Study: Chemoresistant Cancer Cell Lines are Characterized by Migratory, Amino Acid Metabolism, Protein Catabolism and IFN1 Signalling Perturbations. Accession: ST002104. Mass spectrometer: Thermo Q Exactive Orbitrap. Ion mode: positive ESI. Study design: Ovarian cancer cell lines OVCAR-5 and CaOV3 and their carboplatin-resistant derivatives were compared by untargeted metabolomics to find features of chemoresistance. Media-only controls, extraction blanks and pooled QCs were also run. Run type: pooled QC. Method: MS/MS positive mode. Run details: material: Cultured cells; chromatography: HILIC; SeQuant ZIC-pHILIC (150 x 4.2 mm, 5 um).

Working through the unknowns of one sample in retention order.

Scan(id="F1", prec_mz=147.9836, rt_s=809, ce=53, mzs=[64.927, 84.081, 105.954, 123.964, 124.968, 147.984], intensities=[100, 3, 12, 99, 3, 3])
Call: Likely inorganic or metal-containing ion.

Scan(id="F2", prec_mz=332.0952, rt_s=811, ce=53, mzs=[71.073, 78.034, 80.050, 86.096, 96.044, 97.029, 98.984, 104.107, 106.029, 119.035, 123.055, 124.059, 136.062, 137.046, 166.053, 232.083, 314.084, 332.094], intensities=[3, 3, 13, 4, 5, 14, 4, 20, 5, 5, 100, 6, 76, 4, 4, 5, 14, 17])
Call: Composition C11H19NNaO9+; not identified further. Another ion of the same compound would help confirm this. The spectrum may be mixed.

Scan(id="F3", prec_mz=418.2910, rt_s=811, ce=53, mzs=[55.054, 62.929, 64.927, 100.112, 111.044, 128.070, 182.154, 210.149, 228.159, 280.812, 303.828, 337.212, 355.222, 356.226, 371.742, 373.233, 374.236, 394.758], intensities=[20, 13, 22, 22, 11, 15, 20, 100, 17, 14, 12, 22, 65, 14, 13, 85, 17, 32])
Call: Formula candidates: C20H40N3O6+ 0.71. The first would be C20H39N3O6 as [M+H]+. Assuming C20H40N3O6+: assigned ions: 373.233 C18H33N2O6+, 355.222 C18H31N2O5+, 337.212 C18H29N2O4+, 228.159 C12H22NO3+, 210.149 C12H20NO2+, 182.154 C11H20NO+, 128.070 C6H10NO2+, 111.044 C6H7O2+, 100.112 C6H14N+, 55.054 C4H7+. Neutral losses: C2H7N to 373.233.

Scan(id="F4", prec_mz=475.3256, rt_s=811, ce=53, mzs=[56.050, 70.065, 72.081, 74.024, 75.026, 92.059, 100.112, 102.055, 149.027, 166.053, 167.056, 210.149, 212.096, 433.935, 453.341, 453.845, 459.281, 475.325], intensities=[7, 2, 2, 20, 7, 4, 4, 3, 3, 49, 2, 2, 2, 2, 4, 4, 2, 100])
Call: Fragments with one fitting formula: 102.055 C4H8NO2+, 100.112 C6H14N+, 74.024 C2H4NO2+, 56.050 C3H6N+.

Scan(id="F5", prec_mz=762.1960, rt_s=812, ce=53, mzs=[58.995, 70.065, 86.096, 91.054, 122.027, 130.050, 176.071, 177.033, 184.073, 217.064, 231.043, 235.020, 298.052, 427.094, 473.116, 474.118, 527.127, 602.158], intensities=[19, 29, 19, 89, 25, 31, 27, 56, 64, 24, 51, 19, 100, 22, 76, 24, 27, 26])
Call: Fragments with one fitting formula: 130.050 C5H8NO3+, 91.054 C7H7+, 86.096 C5H12N+, 70.065 C4H8N+.

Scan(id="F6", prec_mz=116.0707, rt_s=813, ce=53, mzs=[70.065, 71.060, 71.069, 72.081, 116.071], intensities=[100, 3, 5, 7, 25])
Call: Tentatively Proline, O=C(O)C1CCCN1 (C5H9NO2, [M+H]+). Class: Carboxylic acids and derivatives.
Peaks: 70.065: C4H8N+ (CH2O2 lost) | 72.081: C4H10N+ (CO2 lost) | 116.071: C5H10NO2+ precursor
Structure candidates for C5H9NO2 [M+H]+, most likely first: Proline, O=C(O)C1CCCN1: 0.64 | something else: 0.36

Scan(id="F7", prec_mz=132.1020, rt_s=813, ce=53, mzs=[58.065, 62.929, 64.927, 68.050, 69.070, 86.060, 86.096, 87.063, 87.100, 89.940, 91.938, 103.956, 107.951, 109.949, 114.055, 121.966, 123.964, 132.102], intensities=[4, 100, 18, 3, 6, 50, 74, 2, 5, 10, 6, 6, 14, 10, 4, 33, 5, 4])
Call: C6H14NO2+; most likely C6H13NO2 as [M+H]+. No structure assigned. Some main peaks are unassigned, so the spectrum may be mixed.

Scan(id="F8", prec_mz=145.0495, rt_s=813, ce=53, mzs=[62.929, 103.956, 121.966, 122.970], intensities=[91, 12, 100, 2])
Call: Ion formula probably C6H9O4+. Some main peaks are unassigned, so the spectrum may be mixed. The spectrum may be mixed.

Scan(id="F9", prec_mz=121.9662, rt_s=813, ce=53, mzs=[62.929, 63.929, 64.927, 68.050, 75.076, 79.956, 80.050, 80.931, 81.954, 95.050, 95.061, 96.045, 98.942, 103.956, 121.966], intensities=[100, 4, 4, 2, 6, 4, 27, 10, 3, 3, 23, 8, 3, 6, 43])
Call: Likely inorganic or metal-containing ion.

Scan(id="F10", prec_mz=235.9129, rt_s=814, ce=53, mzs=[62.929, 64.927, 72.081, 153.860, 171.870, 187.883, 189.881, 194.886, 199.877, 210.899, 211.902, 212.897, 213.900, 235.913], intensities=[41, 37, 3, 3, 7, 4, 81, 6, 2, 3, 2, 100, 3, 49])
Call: Likely inorganic or metal-containing ion.

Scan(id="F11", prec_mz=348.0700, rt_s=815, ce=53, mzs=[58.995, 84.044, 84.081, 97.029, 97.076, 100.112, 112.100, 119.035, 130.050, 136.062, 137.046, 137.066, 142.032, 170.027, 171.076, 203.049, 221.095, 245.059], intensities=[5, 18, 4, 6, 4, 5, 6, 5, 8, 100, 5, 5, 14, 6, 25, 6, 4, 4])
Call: Tentatively adenosine 5'-monophosphate, Nc1ncnc2c1ncn2C1OC(COP(=O)(O)O)C(O)C1O or a related isomer (C10H14N5O7P, [M+H]+).
Peaks: 84.044: C4H6NO+ | 84.081: C5H10N+ | 97.029: C5H5O2+ | 97.076: C5H9N2+ | 119.035: C5H3N4+ | 130.050: C5H8NO3+ | 136.062: C5H6N5+ | 137.046: C5H5N4O+ | 171.076: C7H11N2O3+
Structure candidates for C10H14N5O7P [M+H]+, most likely first: 2'-Adenylic acid, Nc1ncnc2c1ncn2C1OC(CO)C(O)C1OP(=O)(O)O: 0.27 | Alpha-adenosine monophosphate, Nc1ncnc2ncn(C3OC(COP(=O)(O)O)C(O)C3O)c12: 0.09 | adenosine 5'-monophosphate, Nc1ncnc2c1ncn2C1OC(COP(=O)(O)O)C(O)C1O: 0.07 | 3'-AMP, Nc1ncnc2c1ncn2C1OC(CO)C(OP(=O)(O)O)C1O: 0.04 | N=c1ncn(C2OC(COP(=O)(O)O)C(O)C2O)c2nc[nH]c12: 0.03 | something else: 0.50

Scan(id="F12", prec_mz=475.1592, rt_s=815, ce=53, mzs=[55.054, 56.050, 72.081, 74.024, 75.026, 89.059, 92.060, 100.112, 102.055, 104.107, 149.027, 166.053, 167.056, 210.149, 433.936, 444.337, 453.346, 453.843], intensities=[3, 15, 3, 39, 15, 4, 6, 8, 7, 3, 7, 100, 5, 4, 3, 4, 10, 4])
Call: Formula candidates: C16H31N2O12S+ 0.18. Fragments with one fitting formula: 102.055 C4H8NO2+, 100.112 C6H14N+, 74.024 C2H4NO2+, 56.050 C3H6N+. The spectrum may be mixed.

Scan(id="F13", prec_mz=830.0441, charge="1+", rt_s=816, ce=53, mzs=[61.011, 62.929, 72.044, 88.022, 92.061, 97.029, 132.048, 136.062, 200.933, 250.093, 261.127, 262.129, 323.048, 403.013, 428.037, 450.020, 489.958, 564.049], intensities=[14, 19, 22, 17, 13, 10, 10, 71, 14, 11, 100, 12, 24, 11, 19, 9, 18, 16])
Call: Fragments with one fitting formula: 136.062 C5H6N5+, 97.029 C5H5O2+, 72.044 C3H6NO+.

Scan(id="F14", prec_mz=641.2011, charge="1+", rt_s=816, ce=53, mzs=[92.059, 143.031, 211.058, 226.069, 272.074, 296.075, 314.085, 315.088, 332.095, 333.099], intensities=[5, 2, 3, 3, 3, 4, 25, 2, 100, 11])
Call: Tentatively N-acetylneuraminate, CC(=O)NC1C(O)CC(O)(C(=O)O)OC1C(O)C(O)CO (C11H19NO9, [2M+Na]+). Class: Organooxygen compounds. Another ion of the same compound would help confirm this.
Peaks: 296.075: C11H15NNaO7+ | 314.085: C11H17NNaO8+ | 332.095: C11H19NNaO9+

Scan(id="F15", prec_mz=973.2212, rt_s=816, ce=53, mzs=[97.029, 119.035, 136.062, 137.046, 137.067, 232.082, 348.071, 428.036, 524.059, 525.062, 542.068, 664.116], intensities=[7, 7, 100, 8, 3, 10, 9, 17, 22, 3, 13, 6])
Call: Fragments with one fitting formula: 137.046 C5H5N4O+, 136.062 C5H6N5+, 119.035 C5H3N4+, 97.029 C5H5O2+.
